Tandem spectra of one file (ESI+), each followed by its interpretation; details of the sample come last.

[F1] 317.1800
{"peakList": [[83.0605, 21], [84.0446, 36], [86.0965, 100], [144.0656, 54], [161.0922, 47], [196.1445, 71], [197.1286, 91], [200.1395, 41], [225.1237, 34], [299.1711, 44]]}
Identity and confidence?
Tentatively Gln-Leu-Gly, CC(C)CC(NC(=O)C(N)CCC(N)=O)C(=O)NCC(=O)O or a related isomer (C13H24N4O5, [M+H]+). Retention time: 0.6 min.
Fragment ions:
83.0605 C4H7N2+
84.0446 C4H6NO+
86.0965 C5H12N+
144.0656 C6H10NO3+ loss of C7H15N3O2
161.0922 C6H13N2O3+ loss of C7H12N2O2
196.1445 C10H18N3O+ loss of C3H7NO4
197.1286 C10H17N2O2+ loss of C3H8N2O3
200.1395 C9H18N3O2+ loss of C4H7NO3
225.1237 C11H17N2O3+ loss of C2H8N2O2
299.1711 C13H23N4O4+ loss of H2O
Structure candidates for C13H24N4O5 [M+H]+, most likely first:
Gln-Leu-Gly, CC(C)CC(NC(=O)C(N)CCC(N)=O)C(=O)NCC(=O)O (0.26)
none of these (0.74)

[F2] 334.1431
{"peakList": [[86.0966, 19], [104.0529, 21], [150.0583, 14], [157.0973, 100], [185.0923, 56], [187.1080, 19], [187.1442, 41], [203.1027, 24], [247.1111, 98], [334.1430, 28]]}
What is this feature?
Tentatively Ser-Pro-Met, CSCCC(NC(=O)C1CCCN1C(=O)C(N)CO)C(=O)O or a related isomer (C13H23N3O5S, [M+H]+). Retention time: 0.6 min.
Fragment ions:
86.0966 C5H12N+
104.0529 C4H10NS+
150.0583 C5H12NO2S+ loss of C8H12N2O3
157.0973 C7H13N2O2+ loss of C6H11NO3S
185.0923 C8H13N2O3+ loss of C5H11NO2S
187.1080 C8H15N2O3+ loss of C5H9NO2S
187.1442 C9H19N2O2+ loss of C4H5NO3S
203.1027 C8H15N2O4+ loss of C5H9NOS
247.1111 C10H19N2O3S+ loss of C3H5NO2
334.1430 C13H24N3O5S+ precursor
Structure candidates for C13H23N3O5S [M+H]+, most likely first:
Ser-Pro-Met, CSCCC(NC(=O)C1CCCN1C(=O)C(N)CO)C(=O)O (0.38)
none of these (0.62)

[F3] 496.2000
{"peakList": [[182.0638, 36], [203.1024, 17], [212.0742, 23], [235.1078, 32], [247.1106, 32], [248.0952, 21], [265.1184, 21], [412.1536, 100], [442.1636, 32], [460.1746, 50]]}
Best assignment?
No confident match or formula. Retention time: 0.6 min.

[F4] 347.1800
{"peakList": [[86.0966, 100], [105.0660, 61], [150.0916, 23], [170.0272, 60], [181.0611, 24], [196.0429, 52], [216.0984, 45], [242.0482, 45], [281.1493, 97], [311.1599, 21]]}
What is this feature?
Ion formula probably C15H27N2O7+. Another ion of the same compound would help confirm this. Retention time: 0.6 min.
Fragment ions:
86.0966 C5H12N+
105.0660 C3H9N2O2+
150.0916 C9H12NO+ loss of C6H15NO6
181.0611 C8H9N2O3+ loss of C7H18O4
281.1493 C14H21N2O4+ loss of CH6O3
311.1599 C15H23N2O5+ loss of 2 H2O

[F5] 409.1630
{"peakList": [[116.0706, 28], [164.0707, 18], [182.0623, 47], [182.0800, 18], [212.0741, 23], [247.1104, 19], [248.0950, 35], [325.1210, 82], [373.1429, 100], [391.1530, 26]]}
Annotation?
Losses from the precursor: H2O to 391.1530, 2 H2O to 373.1429, C6H10O5 to 247.1104. Small ions: 116.0706 C5H10NO2+. Formula candidates: C16H29N2O8S+ (score 0.22, explains 94%). Retention time: 0.7 min.

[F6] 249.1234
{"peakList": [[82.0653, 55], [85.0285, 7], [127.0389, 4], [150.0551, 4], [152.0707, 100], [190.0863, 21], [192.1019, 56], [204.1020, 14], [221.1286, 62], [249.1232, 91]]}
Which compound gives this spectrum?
C13H17N2O3+; most likely C13H16N2O3 as [M+H]+. No structure assigned. Retention time: 1.2 min.
Fragment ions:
82.0653 C5H8N+ loss of C8H9NO3
85.0285 C4H5O2+ loss of C9H12N2O
127.0389 C6H7O3+ loss of C7H10N2
150.0551 C8H8NO2+ loss of C5H9NO
152.0707 C8H10NO2+ loss of C5H7NO
190.0863 C11H12NO2+ loss of C2H5NO
192.1019 C11H14NO2+ loss of C2H3NO
204.1020 C12H14NO2+ loss of CH3NO
221.1286 C12H17N2O2+ loss of CO
249.1232 C13H17N2O3+ precursor

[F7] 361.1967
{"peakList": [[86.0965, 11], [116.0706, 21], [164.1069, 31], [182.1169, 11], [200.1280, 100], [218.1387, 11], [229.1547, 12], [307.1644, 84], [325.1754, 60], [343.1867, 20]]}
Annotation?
C16H29N2O7+; most likely C16H28N2O7 as [M+H]+. No structure assigned. Retention time: 1.5 min.
Fragment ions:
86.0965 C5H12N+
116.0706 C5H10NO2+
164.1069 C10H14NO+ loss of C6H15NO6
182.1169 C10H16NO2+ loss of C6H13NO5
200.1280 C10H18NO3+ loss of C6H11NO4
218.1387 C10H20NO4+ loss of C6H9NO3
229.1547 C11H21N2O3+ loss of C5H8O4
307.1644 C16H23N2O4+ loss of 3 H2O
325.1754 C16H25N2O5+ loss of 2 H2O
343.1867 C16H27N2O6+ loss of H2O

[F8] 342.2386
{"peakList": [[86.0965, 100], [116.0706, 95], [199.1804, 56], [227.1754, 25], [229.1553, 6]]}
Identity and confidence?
Tentatively Ile-Ile-Pro, CCC(C)C(N)C(=O)NC(C(=O)N1CCCC1C(=O)O)C(C)CC or a related isomer (C17H31N3O4, [M+H]+). Retention time: 2.0 min.
Fragment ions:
86.0965 C5H12N+
116.0706 C5H10NO2+
199.1804 C11H23N2O+ loss of C6H9NO3
227.1754 C12H23N2O2+ loss of C5H9NO2
229.1553 C11H21N2O3+ loss of C6H11NO
Structure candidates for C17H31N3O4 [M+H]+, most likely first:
Ile-Ile-Pro, CCC(C)C(N)C(=O)NC(C(=O)N1CCCC1C(=O)O)C(C)CC (0.25)
Ile-Leu-Pro, CCC(C)C(N)C(=O)NC(CC(C)C)C(=O)N1CCCC1C(=O)O (0.08)
Leu-Ile-Pro, CCC(C)C(NC(=O)C(N)CC(C)C)C(=O)N1CCCC1C(=O)O (0.05)
Leu-Leu-Pro, CC(C)CC(N)C(=O)NC(CC(C)C)C(=O)N1CCCC1C(=O)O (0.05)
none of these (0.57)

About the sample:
Sample origin: Zea mays, Bacillus subtilis
Instrument: Q-Exactive
Preparation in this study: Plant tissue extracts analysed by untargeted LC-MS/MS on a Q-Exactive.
Sample: time: time point T2; material: seed
Data set: Corn Time Laps II
Tags: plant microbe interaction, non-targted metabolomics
